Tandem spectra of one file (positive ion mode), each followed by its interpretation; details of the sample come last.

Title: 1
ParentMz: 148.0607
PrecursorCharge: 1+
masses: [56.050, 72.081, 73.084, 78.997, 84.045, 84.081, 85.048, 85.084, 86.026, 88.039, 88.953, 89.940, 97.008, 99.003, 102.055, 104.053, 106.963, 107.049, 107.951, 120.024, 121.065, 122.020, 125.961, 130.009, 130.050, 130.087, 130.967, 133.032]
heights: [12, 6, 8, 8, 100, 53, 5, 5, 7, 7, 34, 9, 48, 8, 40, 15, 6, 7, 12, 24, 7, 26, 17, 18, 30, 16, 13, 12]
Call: [M+H]+ of C5H9NO4; best candidate, uncertain: glutamic acid, NC(CCC(=O)O)C(=O)O. Retention time: 1.3 min.

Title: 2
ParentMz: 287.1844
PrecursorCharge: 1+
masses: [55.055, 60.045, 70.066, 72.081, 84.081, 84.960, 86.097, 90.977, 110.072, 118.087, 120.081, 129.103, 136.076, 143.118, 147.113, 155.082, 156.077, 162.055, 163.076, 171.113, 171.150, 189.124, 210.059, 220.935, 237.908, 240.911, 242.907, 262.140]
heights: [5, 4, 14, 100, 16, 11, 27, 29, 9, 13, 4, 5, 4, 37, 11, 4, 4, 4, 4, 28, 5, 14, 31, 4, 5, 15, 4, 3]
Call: Low-mass fragments fit 143.118 C7H15N2O+, 110.072 C5H8N3+, 86.097 C5H12N+, 84.081 C5H10N+, 72.081 C4H10N+, 70.066 C4H8N+. Often a marker: 86.097 (leucine or isoleucine immonium), 84.081 (lysine or pipecolate immonium); isomers are possible. Formula: undetermined. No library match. Retention time: 1.3 min.

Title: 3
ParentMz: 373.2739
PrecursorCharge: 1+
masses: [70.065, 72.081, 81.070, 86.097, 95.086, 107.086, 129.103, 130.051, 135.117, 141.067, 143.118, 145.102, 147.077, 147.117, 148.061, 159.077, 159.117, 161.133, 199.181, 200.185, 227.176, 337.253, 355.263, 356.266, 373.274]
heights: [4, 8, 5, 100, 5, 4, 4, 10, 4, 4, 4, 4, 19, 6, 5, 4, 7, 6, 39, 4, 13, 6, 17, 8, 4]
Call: Precursor loses H2O to 355.263. Low-mass fragments fit 161.133 C12H17+, 159.117 C12H15+, 147.117 C11H15+, 147.077 C5H11N2O3+, 130.051 C5H8NO3+, 86.097 C5H12N+, 81.070 C6H9+, 72.081 C4H10N+. Often a marker: 86.097 (leucine or isoleucine immonium); isomers are possible. Formula: undetermined. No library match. Retention time: 1.3 min.

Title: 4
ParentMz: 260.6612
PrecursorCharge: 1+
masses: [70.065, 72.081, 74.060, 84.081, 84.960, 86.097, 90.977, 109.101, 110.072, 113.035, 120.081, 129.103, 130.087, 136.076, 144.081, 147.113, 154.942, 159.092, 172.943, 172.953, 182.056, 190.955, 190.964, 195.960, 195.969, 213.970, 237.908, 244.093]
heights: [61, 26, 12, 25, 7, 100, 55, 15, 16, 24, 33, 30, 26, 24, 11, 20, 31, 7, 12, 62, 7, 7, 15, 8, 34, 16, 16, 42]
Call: Formula: undetermined. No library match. Retention time: 1.4 min.

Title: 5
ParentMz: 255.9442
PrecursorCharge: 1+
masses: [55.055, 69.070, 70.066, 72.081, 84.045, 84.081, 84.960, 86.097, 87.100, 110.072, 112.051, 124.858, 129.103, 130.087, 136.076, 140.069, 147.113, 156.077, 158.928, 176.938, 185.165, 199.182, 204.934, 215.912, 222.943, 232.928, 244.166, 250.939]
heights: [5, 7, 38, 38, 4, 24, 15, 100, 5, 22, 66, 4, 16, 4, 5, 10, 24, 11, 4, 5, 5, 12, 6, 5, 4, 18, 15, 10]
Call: Formula: undetermined. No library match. Retention time: 1.4 min.

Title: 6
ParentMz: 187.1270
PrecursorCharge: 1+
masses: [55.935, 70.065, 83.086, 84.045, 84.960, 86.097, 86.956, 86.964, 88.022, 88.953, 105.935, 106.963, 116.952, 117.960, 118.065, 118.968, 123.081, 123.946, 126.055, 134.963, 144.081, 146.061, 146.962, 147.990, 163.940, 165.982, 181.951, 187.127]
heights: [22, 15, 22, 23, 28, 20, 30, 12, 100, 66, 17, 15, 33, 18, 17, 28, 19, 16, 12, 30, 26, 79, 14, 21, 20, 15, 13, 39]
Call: Tentative composition C9H19N2S+. This spectrum alone may not be enough to confirm it. Some main peaks are unassigned, so the spectrum may be mixed. Retention time: 1.5 min.

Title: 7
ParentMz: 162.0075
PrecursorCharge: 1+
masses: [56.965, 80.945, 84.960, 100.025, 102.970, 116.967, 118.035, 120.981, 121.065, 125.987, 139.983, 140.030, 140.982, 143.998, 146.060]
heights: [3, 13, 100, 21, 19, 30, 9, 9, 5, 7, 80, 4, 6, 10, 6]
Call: Reads as inorganic or metal-containing ion. Retention time: 1.5 min.

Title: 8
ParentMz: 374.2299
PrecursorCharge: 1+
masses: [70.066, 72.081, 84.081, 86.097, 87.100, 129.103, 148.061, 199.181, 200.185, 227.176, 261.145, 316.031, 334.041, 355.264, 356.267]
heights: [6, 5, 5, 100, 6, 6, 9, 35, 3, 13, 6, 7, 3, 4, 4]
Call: [M+H]+ of C17H31N3O6; a weak lead is Ile-Ile-Glu, CCC(C)C(N)C(=O)NC(C(=O)NC(CCC(=O)O)C(=O)O)C(C)CC or something close to it. Retention time: 1.5 min.
Ranked candidates for C17H31N3O6 [M+H]+: Ile-Ile-Glu, CCC(C)C(N)C(=O)NC(C(=O)NC(CCC(=O)O)C(=O)O)C(C)CC (16%) | Leu-Leu-Glu, CC(C)CC(N)C(=O)NC(CC(C)C)C(=O)NC(CCC(=O)O)C(=O)O (10%) | Ile-Leu-Glu, CCC(C)C(N)C(=O)NC(CC(C)C)C(=O)NC(CCC(=O)O)C(=O)O (7%) | Leu-Ile-Glu, CCC(C)C(NC(=O)C(N)CC(C)C)C(=O)NC(CCC(=O)O)C(=O)O (5%) | something else (62%)
Peaks: 261.145: C11H21N2O5+ | 227.176: C12H23N2O2+ | 199.181: C11H23N2O+ | 148.061: C5H10NO4+ | 129.103: C6H13N2O+ | 86.097: C5H12N+ | 84.081: C5H10N+ | 72.081: C4H10N+ | 70.066: C4H8N+

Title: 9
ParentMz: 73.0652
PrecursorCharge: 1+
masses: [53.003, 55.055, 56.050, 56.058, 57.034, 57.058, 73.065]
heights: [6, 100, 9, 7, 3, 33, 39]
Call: C4H9O+; most likely C4H8O as [M+H]+. No structure assigned. Retention time: 1.6 min.
Ranked candidates for C4H8O [M+H]+: Tetrahydrofuran, C1CCOC1 (18%) | Butanone, CCC(C)=O (8%) | 2-methylpropanal, CC(C)C=O (6%) | Cyclobutanol, OC1CCC1 (3%) | something else (65%)
Peaks: 73.065: precursor | 55.055: C4H7+ (loss of H2O)

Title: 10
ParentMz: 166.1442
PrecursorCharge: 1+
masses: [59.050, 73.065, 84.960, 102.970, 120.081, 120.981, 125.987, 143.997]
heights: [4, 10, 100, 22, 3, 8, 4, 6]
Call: C7H20NO3+; most likely C7H16O3 as [M+NH4]+. No structure assigned. Some main peaks are unassigned, so the spectrum may be mixed. Retention time: 1.6 min.

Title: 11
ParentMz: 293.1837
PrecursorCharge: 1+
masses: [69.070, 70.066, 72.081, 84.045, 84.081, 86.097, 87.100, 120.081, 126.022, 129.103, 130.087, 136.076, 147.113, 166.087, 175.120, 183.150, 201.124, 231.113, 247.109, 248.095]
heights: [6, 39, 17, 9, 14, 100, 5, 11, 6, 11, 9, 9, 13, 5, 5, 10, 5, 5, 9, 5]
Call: Low-mass fragments fit 147.113 C6H15N2O2+, 130.087 C6H12NO2+, 129.103 C6H13N2O+, 86.097 C5H12N+, 84.081 C5H10N+, 84.045 C4H6NO+, 72.081 C4H10N+, 70.066 C4H8N+, 69.070 C5H9+. Often a marker: 86.097 (leucine or isoleucine immonium), 70.066 (proline immonium); isomers are possible. Formula: undetermined. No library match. Retention time: 1.6 min.

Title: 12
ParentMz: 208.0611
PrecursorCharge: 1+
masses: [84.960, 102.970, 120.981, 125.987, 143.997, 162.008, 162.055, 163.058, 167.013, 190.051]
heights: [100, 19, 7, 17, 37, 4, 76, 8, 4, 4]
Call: C10H10NO4+; most likely C10H9NO4 as [M+H]+. No structure assigned. Some main peaks are unassigned, so the spectrum may be mixed. Retention time: 1.7 min.

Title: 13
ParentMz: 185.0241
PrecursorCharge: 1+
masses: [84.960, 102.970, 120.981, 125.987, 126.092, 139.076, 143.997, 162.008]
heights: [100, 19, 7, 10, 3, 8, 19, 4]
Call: Likely calcium adduct ion: CaC5H9N2O3+. Retention time: 1.7 min.

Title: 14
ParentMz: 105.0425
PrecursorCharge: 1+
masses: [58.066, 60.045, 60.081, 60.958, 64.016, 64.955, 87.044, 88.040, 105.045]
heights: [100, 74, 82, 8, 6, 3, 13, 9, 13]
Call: Ion formula C4H6N2Na+; adduct and structure open. Another ion of the same compound would help confirm this. Retention time: 1.8 min.

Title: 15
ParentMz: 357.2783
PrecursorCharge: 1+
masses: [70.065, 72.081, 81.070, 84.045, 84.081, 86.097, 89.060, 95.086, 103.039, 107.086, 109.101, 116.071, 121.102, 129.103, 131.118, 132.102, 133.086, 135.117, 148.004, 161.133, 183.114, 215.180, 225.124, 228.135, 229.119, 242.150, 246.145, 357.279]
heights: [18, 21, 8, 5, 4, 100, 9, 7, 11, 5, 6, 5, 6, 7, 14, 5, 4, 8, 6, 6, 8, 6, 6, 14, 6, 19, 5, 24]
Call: Low-mass fragments fit 161.133 C12H17+, 135.117 C10H15+, 131.118 C6H15N2O+, 129.103 C6H13N2O+, 121.102 C9H13+, 116.071 C5H10NO2+, 109.101 C8H13+, 107.086 C8H11+, 103.039 C4H7O3+, 95.086 C7H11+, 89.060 C4H9O2+, 86.097 C5H12N+, 81.070 C6H9+, 72.081 C4H10N+, 70.065 C4H8N+. Often a marker: 86.097 (leucine or isoleucine immonium), 70.065 (proline immonium); isomers are possible. Formula: undetermined. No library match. Retention time: 1.8 min.

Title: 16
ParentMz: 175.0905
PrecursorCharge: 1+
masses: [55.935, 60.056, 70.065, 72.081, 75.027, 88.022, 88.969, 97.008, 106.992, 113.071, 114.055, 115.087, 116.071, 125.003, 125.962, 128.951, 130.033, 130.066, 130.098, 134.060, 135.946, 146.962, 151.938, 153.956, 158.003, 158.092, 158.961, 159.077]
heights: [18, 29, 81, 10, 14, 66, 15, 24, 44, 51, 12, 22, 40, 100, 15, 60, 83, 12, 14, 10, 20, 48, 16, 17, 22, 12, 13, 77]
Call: Precursor loses C2H7N to 130.033. Low-mass fragments fit 115.087 C5H11N2O+, 113.071 C5H9N2O+, 72.081 C4H10N+, 70.065 C4H8N+. Often a marker: 70.065 (proline immonium); isomers are possible. Formula: undetermined. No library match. Retention time: 1.8 min.

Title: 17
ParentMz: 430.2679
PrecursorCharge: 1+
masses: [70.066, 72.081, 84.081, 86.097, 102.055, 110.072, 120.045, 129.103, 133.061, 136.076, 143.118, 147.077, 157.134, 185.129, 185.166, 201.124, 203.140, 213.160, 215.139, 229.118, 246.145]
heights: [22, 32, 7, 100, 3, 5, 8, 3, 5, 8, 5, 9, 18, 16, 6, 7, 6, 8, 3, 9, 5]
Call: Low-mass fragments fit 157.134 C8H17N2O+, 147.077 C5H11N2O3+, 143.118 C7H15N2O+, 136.076 C8H10NO+, 110.072 C5H8N3+, 86.097 C5H12N+, 84.081 C5H10N+, 72.081 C4H10N+, 70.066 C4H8N+. Often a marker: 86.097 (leucine or isoleucine immonium), 70.066 (proline immonium); isomers are possible. Formula: undetermined. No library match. Retention time: 1.8 min.

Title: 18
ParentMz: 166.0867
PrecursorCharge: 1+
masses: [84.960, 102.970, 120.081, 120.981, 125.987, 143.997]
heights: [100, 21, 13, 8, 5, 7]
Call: Ion formula C9H12NO2+; adduct and structure open. Possibly formed in the source. Some main peaks are unassigned, so the spectrum may be mixed. Retention time: 1.8 min.

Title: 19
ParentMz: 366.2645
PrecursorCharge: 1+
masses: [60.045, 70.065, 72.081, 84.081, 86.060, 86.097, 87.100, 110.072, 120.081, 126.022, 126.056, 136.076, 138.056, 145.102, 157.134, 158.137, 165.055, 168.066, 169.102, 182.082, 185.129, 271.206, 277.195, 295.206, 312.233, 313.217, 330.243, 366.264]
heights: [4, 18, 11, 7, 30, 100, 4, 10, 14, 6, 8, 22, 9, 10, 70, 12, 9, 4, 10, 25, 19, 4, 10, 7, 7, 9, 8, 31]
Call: Tentative composition C21H36NO4+. A better scan would help confirm this. Retention time: 1.9 min.
Peaks: 366.264: precursor | 330.243: C21H32NO2+ (loss of 2 H2O) | 313.217: C21H29O2+ (loss of 2 H2O + NH3) | 312.233: C21H30NO+ (loss of 3 H2O) | 295.206: C21H27O+ (loss of H9NO3) | 277.195: C21H25+ (loss of H11NO4) | 182.082: C9H12NO3+ | 169.102: C13H13+ | 168.066: C8H10NO3+ | 165.055: C9H9O3+ | 145.102: C11H13+ | 138.056: C7H8NO2+ | 136.076: C8H10NO+ | 126.056: C6H8NO2+ | 120.081: C8H10N+ | 86.097: C5H12N+ | 86.060: C4H8NO+ | 84.081: C5H10N+ | 72.081: C4H10N+ | 70.065: C4H8N+

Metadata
Source: Mus musculus
Acquired on: Q-Exactive
Study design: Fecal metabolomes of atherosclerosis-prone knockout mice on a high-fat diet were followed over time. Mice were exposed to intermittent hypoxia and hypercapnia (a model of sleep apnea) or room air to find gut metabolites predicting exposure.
Material: feces
Dataset: assorted dataset
Keywords: hypoxia atherosclerosis sleep apnea
